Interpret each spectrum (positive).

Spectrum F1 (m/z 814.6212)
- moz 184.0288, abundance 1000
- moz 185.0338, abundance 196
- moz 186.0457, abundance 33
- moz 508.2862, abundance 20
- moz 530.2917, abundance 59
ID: Tentative composition C46H87NO8P+. The selected precursor is its M+2 isotope peak. Observed at 21.7 min.

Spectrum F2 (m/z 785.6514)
- moz 184.0281, abundance 1000, label C8H9O3P+•
- moz 601.5827, abundance 28
- moz 602.6031, abundance 28
- moz 644.6387, abundance 41
- moz 725.5067, abundance 234
- moz 726.5093, abundance 177
- moz 767.6434, abundance 196, label C45H88N2O5P+ loss of H2O
ID: A weak lead: SM 40:2;O2, C45H89N2O6P, [M+H]+. Observed at 22.0 min.

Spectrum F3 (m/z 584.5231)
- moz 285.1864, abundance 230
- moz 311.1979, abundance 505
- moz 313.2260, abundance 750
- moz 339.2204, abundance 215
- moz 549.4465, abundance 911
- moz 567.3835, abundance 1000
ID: Composition C35H70NO5+; not identified further. This scan alone may not settle the call. Some main peaks are unassigned, so the spectrum may be mixed. Observed at 22.0 min.

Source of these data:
Source: Homo sapiens
Instrument: LTQ Orbitrap Velos
Time: 24 h post infection
Strain: Huh7 cell line
Material: cultured cells (lipid extract)
Treatment: Zika virus infection
Method: positive ion mode lipidomics, LC-MS/MS
Project: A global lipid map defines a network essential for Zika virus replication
